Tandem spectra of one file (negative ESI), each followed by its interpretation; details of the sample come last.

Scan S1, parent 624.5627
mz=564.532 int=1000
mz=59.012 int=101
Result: Tentative composition C38H74NO5-.

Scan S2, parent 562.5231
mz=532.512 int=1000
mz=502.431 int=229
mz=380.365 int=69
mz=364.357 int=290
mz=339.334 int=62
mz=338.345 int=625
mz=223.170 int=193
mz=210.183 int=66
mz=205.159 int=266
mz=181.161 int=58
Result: Tentatively the lipid Cer 36:2;O2 (C36H69NO3, [M-H]-).
Peak formulas, by exact mass: m/z 532.512 C35H66NO2-; m/z 364.357 C24H46NO-; m/z 338.345 C22H44NO-; m/z 223.170 C14H23O2-; m/z 205.159 C14H21O-; m/z 181.161 C12H21O-

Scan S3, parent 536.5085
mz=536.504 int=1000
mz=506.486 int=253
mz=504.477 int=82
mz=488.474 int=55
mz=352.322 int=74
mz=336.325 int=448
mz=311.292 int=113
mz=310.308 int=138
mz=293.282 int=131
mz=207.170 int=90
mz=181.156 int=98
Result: Tentative composition C34H66NO3-.

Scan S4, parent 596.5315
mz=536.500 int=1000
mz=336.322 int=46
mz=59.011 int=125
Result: The ion is C36H70NO5-.

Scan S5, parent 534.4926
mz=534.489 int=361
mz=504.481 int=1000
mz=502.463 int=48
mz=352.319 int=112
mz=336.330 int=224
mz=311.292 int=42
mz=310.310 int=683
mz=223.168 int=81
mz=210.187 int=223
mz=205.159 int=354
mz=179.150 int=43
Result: Tentatively the lipid Cer 34:2;O2 (C34H65NO3, [M-H]-).
Peak formulas, by exact mass: m/z 534.489 C34H64NO3- (precursor); m/z 504.481 C33H62NO2-; m/z 502.463 C33H60NO2-; m/z 336.330 C22H42NO-; m/z 310.310 C20H40NO-; m/z 210.187 C13H24NO-; m/z 205.159 C14H21O-

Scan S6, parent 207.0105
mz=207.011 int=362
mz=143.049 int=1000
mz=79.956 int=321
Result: [M-H]- of C10H8O3S; best candidate, uncertain: 2-Naphthalenesulfonic acid, O=S(=O)(O)c1ccc2ccccc2c1.
Structure candidates for C10H8O3S [M-H]-, most likely first: 2-Naphthalenesulfonic acid, O=S(=O)(O)c1ccc2ccccc2c1: 59%; 1-naphthalenesulfonate, O=S(=O)(O)c1cccc2ccccc12: 20%; not listed: 21%
Peak formulas, by exact mass: m/z 207.011 C10H7O3S- (precursor); m/z 143.049 C10H7O-

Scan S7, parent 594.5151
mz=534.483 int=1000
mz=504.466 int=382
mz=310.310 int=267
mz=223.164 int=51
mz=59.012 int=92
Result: Tentative composition C36H68NO5-. Some main peaks are unassigned, so the spectrum may be mixed.

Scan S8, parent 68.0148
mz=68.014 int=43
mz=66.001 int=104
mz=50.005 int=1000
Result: C3H2NO-; most likely C3H3NO as [M-H]-. No structure assigned.
Structure candidates for C3H3NO [M-H]-, most likely first: 2-aminocycloprop-2-en-1-one, Nc1cc1=O: 35%; Propiolamide, C#CC(N)=O: 13%; 2-hydroxyprop-2-enenitrile, C=C(O)C#N: 5%; not listed: 47%
Peak formulas, by exact mass: m/z 68.014 C3H2NO- (precursor); m/z 50.005 C3N-

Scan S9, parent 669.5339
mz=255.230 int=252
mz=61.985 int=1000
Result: Tentative composition C39H73O8-. Some main peaks are unassigned, so the spectrum may be mixed.

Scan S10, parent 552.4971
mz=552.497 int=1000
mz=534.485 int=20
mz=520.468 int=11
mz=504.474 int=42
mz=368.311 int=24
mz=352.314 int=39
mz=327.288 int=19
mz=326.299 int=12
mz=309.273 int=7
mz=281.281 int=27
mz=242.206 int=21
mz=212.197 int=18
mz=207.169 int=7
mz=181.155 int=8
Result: Tentative composition C34H66NO4-.

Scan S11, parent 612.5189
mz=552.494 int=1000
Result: Tentative composition C36H70NO6-. Some main peaks are unassigned, so the spectrum may be mixed.

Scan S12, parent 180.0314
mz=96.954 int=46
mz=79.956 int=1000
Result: [M-H]- of C5H11NO4S; best candidate, uncertain: Acamprosate, CC(=O)NCCCS(=O)(=O)O.
Structure candidates for C5H11NO4S [M-H]-, most likely first: Acamprosate, CC(=O)NCCCS(=O)(=O)O: 56%; not listed: 44%

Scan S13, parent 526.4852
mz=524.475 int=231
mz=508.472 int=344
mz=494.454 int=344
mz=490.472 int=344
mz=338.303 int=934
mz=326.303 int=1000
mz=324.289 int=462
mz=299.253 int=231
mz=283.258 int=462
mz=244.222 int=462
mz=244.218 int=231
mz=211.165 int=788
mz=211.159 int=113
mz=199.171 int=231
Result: Tentative composition C32H64NO4-.

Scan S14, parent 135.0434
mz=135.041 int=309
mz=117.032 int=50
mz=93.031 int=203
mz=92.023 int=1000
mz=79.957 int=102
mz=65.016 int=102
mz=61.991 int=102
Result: The ion is C8H7O2-. Some main peaks are unassigned, so the spectrum may be mixed.

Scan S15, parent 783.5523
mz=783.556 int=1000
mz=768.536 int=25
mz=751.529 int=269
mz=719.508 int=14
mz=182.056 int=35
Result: Tentative composition C44H80O9P-.
Peak formulas, by exact mass: m/z 783.556 C44H80O9P- (precursor); m/z 751.529 C43H76O8P-

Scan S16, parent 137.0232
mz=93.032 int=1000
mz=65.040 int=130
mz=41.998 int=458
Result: Tentative composition C7H5O3-.

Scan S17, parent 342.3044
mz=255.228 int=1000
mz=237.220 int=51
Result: Tentative composition C20H40NO3-. Some main peaks are unassigned, so the spectrum may be mixed.

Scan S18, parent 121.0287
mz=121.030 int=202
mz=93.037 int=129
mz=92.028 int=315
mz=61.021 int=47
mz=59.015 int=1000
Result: C7H5O2-; most likely C7H6O2 as [M-H]-. No structure assigned. Some main peaks are unassigned, so the spectrum may be mixed.

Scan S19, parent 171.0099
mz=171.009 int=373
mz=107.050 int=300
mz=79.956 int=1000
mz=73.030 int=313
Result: [M-H]- of C7H8O3S, probably p-Toluenesulfonic acid, Cc1ccc(S(=O)(=O)O)cc1. Likely class: Benzene and substituted derivatives.
Structure candidates for C7H8O3S [M-H]-, most likely first: p-Toluenesulfonic acid, Cc1ccc(S(=O)(=O)O)cc1: 85%; 2-Methylbenzenesulfonic acid, Cc1ccccc1S(=O)(=O)O: 5%; not listed: 10%
Peak formulas, by exact mass: m/z 107.050 C7H7O-; m/z 73.030 C3H5O2-

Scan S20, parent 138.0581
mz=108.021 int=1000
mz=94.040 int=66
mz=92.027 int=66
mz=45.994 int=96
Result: C7H8NO2-; most likely C7H9NO2 as [M-H]-. No structure assigned.

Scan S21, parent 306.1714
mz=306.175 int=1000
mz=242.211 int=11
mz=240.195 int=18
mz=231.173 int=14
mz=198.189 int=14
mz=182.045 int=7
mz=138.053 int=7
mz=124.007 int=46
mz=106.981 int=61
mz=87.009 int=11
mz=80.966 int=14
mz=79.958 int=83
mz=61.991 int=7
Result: Likely Tau-C12:0, CCCCCCCCCCCC(=O)NCCS(=O)(=O)O or a close isomer (C14H29NO4S, [M-H]-). Likely class: Fatty Acyls.
Structure candidates for C14H29NO4S [M-H]-, most likely first: Tau-C12:0, CCCCCCCCCCCC(=O)NCCS(=O)(=O)O: 47%; not listed: 53%
Peak formulas, by exact mass: m/z 306.175 C14H28NO4S- (precursor); m/z 240.195 C14H26NO2-; m/z 198.189 C12H24NO-; m/z 124.007 C2H6NO3S-; m/z 106.981 C2H3O3S-; m/z 87.009 C3H3O3-; m/z 80.966 HO3S-

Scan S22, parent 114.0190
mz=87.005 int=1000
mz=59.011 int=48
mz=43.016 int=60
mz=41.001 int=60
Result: C4H4NO3-; most likely C4H5NO3 as [M-H]-. No structure assigned. Some main peaks are unassigned, so the spectrum may be mixed.

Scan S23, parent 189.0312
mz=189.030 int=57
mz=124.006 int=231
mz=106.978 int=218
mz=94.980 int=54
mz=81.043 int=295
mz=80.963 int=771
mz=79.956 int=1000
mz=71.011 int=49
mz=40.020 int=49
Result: The ion is C6H9N2O3S-.

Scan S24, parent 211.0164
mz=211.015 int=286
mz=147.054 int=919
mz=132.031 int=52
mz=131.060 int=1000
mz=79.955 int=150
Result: C8H7N2O3S-; most likely C8H8N2O3S as [M-H]-. No structure assigned.

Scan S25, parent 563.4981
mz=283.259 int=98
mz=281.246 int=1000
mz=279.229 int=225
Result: Tentative composition C36H67O4-.

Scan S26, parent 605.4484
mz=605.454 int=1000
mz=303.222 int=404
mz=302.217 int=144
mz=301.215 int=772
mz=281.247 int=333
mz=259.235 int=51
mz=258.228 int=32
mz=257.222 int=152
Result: Tentative composition C38H62NaO4-. Another ion of the same compound would help confirm this.
Peak formulas, by exact mass: m/z 605.454 C38H62NaO4- (precursor); m/z 301.215 C18H30NaO2-

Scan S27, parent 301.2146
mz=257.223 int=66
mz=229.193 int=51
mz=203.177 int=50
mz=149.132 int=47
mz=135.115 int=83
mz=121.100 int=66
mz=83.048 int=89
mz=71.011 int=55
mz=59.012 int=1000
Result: Tentatively the lipid FA 20:5 (C20H30O2, [M-H]-). Some main peaks are unassigned, so the spectrum may be mixed.

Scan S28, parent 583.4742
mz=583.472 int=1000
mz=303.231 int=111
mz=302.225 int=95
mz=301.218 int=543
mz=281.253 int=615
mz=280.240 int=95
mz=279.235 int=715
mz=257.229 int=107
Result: C38H63O4-; most likely C38H64O4 as [M-H]-. No structure assigned.
Structure candidates for C38H64O4 [M-H]-, most likely first: 7-[(Z)-octadec-9-enoyl]oxyicosa-8,11,14,17-tetraenoic acid, CCC=CCC=CCC=CCC=CC(CCCCCC(=O)O)OC(=O)CCCCCCCC=CCCCCCCCC: 39%; CCC=CCC=CCC=CCC=CCC=CCCCC(=O)OC(CCCCCCCCC)CCCCCCCC(=O)O: 5%; CCC=CCC=CCC=CCC=CCC=CCCCC(=O)OC(CCCCCCCCCCCCCCC)CC(=O)O: 4%; CCC=CCC=CCC=CCC=CCC=CCCCC(=O)OC(CCCCC)CCCCCCCCCCCC(=O)O: 3%; not listed: 49%
Peak formulas, by exact mass: m/z 583.472 C38H63O4- (precursor); m/z 303.231 C20H31O2-; m/z 301.218 C20H29O2-; m/z 281.253 C18H33O2-; m/z 279.235 C18H31O2-; m/z 257.229 C19H29-

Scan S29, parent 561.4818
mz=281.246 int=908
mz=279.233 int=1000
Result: Likely 12-[(9Z,12Z)-octadeca-9,12-dienoyl]oxyoctadecanoic acid, CCCCCC=CCC=CCCCCCCCC(=O)OC(CCCCCC)CCCCCCCCCCC(=O)O or a close isomer (C36H66O4, [M-H]-).
Structure candidates for C36H66O4 [M-H]-, most likely first: 12-[(9Z,12Z)-octadeca-9,12-dienoyl]oxyoctadecanoic acid, CCCCCC=CCC=CCCCCCCCC(=O)OC(CCCCCC)CCCCCCCCCCC(=O)O: 25%; 3-[(9Z,12Z)-octadeca-9,12-dienoyl]oxyoctadecanoic acid, CCCCCC=CCC=CCCCCCCCC(=O)OC(CCCCCCCCCCCCCCC)CC(=O)O: 8%; 13-[(9Z,12Z)-octadeca-9,12-dienoyl]oxyoctadecanoic acid, CCCCCC=CCC=CCCCCCCCC(=O)OC(CCCCC)CCCCCCCCCCCC(=O)O: 7%; 10-[(9Z,12Z)-octadeca-9,12-dienoyl]oxyoctadecanoic acid, CCCCCC=CCC=CCCCCCCCC(=O)OC(CCCCCCCC)CCCCCCCCC(=O)O: 7%; 11-[(9Z,12Z)-octadeca-9,12-dienoyl]oxyoctadecanoic acid, CCCCCC=CCC=CCCCCCCCC(=O)OC(CCCCCCC)CCCCCCCCCC(=O)O: 6%; not listed: 47%
Peak formulas, by exact mass: m/z 279.233 C18H31O2-
